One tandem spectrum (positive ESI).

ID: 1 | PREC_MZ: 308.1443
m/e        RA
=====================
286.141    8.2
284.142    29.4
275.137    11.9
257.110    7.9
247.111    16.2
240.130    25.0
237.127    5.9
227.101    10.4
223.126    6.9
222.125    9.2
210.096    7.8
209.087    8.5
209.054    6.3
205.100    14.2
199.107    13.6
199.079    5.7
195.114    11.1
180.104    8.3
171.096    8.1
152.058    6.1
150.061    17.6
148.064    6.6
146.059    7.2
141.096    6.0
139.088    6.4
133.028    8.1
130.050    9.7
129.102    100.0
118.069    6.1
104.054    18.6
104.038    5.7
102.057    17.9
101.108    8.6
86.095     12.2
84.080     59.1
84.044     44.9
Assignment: Low-mass fragments fit 130.050 C5H8NO3+, 101.108 C5H13N2+, 86.095 C5H12N+, 84.080 C5H10N+, 84.044 C4H6NO+. Often a marker: 84.080 (lysine or pipecolate immonium), 84.044 (glutamate or glutamine fragment); isomers are possible. Candidate ion formulas, none certain: C11H22N3O7+ (score 0.09, explains 56%). Retention 88 s.

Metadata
Source given for the study: Homo sapiens
Mass spectrometer: maXis
Study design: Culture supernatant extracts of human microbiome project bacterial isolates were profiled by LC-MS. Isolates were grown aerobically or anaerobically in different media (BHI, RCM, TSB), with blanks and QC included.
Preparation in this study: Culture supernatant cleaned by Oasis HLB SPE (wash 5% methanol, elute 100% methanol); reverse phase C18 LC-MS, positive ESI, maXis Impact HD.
This injection: extract: SPE, 100% methanol elution; setting: aerobic; material: culture supernatant; strain: Streptococcus sobrinus W1703; medium: brain heart infusion broth; method: C18 reverse phase, positive ESI, maXis Impact HD
Title: HMP cultures full set
Tags: bacteria, cultures, gut
